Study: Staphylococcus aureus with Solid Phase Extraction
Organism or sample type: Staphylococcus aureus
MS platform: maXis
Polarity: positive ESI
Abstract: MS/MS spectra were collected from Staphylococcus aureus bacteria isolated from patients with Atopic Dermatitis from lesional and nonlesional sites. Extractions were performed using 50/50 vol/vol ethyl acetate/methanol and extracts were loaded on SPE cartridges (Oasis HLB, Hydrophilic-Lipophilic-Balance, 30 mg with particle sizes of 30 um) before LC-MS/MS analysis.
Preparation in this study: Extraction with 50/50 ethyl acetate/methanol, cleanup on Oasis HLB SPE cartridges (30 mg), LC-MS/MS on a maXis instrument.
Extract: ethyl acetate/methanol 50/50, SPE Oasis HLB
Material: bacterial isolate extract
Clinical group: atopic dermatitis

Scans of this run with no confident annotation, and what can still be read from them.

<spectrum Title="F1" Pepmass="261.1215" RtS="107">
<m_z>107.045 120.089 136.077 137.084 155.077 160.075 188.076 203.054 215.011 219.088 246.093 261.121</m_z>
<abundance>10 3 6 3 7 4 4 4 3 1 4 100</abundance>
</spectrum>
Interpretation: Tentatively cyclo(tyrosyl-prolyl), O=C1NC(Cc2ccc(O)cc2)C(=O)N2CCCC12 or a related isomer (C14H16N2O3, [M+H]+).

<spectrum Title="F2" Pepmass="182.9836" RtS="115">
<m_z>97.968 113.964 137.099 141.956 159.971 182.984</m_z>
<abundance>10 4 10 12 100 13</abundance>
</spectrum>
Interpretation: Likely inorganic or metal-containing ion. A better scan would help confirm this.

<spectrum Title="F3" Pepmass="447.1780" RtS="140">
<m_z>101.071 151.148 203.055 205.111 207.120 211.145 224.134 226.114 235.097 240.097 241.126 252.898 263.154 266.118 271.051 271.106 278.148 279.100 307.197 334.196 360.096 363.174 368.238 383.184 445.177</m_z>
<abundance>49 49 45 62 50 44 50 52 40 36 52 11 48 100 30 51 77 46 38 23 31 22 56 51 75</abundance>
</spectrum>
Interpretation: Low-mass fragments fit 151.148 C11H19+, 101.071 C4H9N2O+. Formula: undetermined. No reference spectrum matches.
